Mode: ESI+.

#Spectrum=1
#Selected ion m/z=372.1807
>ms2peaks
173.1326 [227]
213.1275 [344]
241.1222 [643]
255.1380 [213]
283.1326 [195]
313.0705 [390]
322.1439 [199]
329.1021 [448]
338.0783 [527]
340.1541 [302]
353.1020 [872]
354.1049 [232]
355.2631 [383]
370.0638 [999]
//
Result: Ion formula C21H26NO5+; adduct and structure open. Observed at 668 s.

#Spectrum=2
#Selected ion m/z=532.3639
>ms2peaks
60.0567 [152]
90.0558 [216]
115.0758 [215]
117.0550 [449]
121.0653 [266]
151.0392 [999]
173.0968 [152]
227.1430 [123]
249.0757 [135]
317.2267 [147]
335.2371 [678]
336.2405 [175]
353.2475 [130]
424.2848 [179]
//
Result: Fragments with one fitting formula: 121.0653 C8H9O+, 117.0550 C5H9O3+, 115.0758 C6H11O2+, 90.0558 C3H8NO2+. No confident formula. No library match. Observed at 670 s.

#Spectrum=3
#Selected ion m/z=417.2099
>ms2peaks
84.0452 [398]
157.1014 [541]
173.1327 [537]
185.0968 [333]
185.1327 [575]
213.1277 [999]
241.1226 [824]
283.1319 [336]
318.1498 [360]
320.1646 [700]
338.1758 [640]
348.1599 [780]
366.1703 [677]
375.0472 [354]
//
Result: Reads as calcium adduct ion (CaC18H37N2O4S+). Observed at 671 s.

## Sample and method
Organism: Fusarium fujikuroi
Instrument: Q Exactive
Study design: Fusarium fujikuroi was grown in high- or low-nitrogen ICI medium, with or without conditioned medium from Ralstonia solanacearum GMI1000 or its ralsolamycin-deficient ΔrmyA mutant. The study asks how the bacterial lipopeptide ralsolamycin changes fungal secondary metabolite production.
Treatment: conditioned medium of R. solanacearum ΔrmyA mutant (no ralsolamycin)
Medium: low-nitrogen ICI medium (6 mM NH4NO3)
Material: culture extract
Dataset: Fusarium
